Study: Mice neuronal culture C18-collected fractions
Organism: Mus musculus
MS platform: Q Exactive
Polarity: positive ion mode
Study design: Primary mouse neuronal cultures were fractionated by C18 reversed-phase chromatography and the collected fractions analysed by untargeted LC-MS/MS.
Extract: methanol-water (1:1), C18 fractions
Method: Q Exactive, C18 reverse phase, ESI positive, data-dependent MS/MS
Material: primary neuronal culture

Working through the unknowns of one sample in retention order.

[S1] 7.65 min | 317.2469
69.070/7.39 "C5H9+"
81.070/8.00 "C6H9+"
83.049/4.50 "C5H7O+"
93.070/2.98 "C7H9+"
95.086/8.28 "C7H11+"
97.065/66.65 "C6H9O+"
97.101/4.13 "C7H13+"
109.065/64.21 "C7H9O+"
109.101/7.78 "C8H13+"
111.116/4.42 "C8H15+"
121.101/7.18 "C9H13+"
123.080/10.48 "C8H11O+"
123.117/4.34 "C9H15+"
133.101/6.33 "C10H13+"
147.117/6.65 "C11H15+"
149.096/4.28 "C10H13O+"
149.132/4.36 "C11H17+"
161.133/4.20 "C12H17+"
173.132/4.36 "C13H17+"
175.149/4.43 "C13H19+"
177.127/5.76 "C12H17O+"
203.180/6.09 "C15H23+"
253.196/6.51 "C19H25+"
255.211/2.97 "C19H27+"
273.223/4.16 "C19H29O+"
281.226/9.92 "C21H29+"
299.238/13.66 "C21H31O+"
317.248/100.00 "C21H33O2+ precursor"
Call: Tentatively 20-hydroxypregn-4-en-3-one, CC(O)C1CCC2C3CCC4=CC(=O)CCC4(C)C3CCC12C (C21H32O2, [M+H]+).
Candidates for C21H32O2 [M+H]+, with the chance of each: 20-hydroxypregn-4-en-3-one, CC(O)C1CCC2C3CCC4=CC(=O)CCC4(C)C3CCC12C 56% | Calusterone, CC1CC2=CC(=O)CCC2(C)C2CCC3(C)C(CCC3(C)O)C12 7% | CC1CC2=CC(=O)CCC2(C)C2CCC3(C)C(O)CCC3C12C 4% | other 33%

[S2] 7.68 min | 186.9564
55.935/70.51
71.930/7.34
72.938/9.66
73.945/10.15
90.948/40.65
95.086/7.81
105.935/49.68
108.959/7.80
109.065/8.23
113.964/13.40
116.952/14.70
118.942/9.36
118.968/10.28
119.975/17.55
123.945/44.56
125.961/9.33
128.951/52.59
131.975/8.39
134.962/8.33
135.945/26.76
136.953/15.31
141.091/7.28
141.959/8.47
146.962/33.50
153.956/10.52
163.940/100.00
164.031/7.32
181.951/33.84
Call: Likely inorganic or metal-containing ion.

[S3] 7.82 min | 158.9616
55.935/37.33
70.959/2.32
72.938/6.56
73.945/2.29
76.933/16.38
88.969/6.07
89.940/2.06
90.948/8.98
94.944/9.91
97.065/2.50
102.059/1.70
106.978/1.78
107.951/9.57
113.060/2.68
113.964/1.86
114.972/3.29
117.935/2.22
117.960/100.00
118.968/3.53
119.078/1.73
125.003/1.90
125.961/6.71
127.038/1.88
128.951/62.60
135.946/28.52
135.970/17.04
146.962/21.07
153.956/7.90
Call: Likely inorganic or metal-containing ion.

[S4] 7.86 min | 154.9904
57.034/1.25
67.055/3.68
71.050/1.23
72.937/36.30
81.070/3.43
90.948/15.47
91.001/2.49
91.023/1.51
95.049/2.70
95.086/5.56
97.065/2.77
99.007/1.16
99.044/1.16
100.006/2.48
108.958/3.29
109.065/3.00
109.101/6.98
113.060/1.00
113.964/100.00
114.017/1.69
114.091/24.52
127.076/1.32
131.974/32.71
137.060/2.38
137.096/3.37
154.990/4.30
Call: Probably not a sample metabolite as such: iron adduct ion, FeC4H7N2O+.

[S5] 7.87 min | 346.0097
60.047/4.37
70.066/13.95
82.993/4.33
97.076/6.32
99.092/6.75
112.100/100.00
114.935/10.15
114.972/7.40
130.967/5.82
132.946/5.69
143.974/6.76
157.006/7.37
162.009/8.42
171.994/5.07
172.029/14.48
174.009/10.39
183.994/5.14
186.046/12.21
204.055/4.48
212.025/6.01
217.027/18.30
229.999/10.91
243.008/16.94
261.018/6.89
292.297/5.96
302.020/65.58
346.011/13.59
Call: Losses from the precursor: CO2 to 302.020. Small ions: 99.092 C5H11N2+, 97.076 C5H9N2+, 70.066 C4H8N+.

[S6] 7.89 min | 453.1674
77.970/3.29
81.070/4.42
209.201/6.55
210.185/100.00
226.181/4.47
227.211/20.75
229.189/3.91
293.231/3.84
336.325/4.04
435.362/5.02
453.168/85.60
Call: Ranked ion formulas (unconfirmed): C19H30N2NaO7S+ 0.19.

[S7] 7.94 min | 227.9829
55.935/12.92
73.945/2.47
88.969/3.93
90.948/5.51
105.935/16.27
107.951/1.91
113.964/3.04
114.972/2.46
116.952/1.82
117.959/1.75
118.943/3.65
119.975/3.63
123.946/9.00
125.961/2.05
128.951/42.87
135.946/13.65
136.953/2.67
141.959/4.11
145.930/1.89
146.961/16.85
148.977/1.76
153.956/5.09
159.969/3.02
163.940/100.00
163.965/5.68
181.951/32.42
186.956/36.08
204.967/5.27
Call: Likely inorganic or metal-containing ion.

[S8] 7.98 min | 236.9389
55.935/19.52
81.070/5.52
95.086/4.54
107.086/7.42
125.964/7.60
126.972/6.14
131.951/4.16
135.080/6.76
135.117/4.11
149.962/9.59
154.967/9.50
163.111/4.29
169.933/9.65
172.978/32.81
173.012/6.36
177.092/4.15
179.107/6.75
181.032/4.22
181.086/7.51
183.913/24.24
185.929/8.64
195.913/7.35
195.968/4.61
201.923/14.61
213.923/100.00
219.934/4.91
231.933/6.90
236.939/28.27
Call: Likely inorganic or metal-containing ion.

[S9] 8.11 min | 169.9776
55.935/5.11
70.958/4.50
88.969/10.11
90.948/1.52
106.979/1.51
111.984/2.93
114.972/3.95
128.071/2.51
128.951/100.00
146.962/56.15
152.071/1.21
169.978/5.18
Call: Likely inorganic or metal-containing ion.

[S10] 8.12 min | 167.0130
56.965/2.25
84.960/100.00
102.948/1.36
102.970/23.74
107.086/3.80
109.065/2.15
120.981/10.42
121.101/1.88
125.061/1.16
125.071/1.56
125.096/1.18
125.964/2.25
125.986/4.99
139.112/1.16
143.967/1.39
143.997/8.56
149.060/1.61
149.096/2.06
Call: Likely inorganic or metal-containing ion.

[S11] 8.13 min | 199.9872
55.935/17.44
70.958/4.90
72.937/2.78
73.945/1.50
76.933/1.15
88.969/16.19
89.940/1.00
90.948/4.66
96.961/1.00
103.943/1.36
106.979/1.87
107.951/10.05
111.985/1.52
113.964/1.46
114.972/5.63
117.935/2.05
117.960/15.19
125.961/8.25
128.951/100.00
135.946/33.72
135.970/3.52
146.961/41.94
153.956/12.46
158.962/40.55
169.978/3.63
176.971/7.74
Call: Likely inorganic or metal-containing ion.

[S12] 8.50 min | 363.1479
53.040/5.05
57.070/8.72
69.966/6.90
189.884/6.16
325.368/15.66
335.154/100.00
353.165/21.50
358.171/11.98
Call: Losses from the precursor: CO to 335.154. Small ions: 57.070 C4H9+. Ranked ion formulas (unconfirmed): C16H27O7S+ 0.22.

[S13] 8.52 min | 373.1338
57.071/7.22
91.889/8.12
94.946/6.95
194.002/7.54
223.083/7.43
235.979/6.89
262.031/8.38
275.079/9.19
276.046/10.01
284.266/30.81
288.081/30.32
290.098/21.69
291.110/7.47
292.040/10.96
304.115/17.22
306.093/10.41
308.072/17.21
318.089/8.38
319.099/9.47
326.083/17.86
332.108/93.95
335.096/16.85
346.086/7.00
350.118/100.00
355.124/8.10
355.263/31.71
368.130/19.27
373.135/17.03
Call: No annotation.

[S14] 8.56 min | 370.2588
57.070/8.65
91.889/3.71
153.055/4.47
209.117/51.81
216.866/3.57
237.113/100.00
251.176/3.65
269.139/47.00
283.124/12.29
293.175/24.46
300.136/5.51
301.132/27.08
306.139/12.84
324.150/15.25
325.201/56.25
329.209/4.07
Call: Losses from the precursor: C2H7N to 325.201. Ranked ion formulas (unconfirmed): C20H36NO5+ 0.52. If C20H36NO5+: peaks explained: 325.201 C18H29O5+, 293.175 C17H25O4+, 269.139 C14H21O5+, 209.117 C12H17O3+, 153.055 C8H9O3+, 57.070 C4H9+.

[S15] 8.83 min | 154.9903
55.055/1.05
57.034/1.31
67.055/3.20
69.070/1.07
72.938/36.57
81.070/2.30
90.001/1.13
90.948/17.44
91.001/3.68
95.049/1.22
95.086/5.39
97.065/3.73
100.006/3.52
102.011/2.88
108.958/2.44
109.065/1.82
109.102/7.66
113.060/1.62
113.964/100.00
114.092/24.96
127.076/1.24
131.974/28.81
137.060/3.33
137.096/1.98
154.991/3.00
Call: Probably not a sample metabolite as such: iron adduct ion, FeC4H7N2O+.
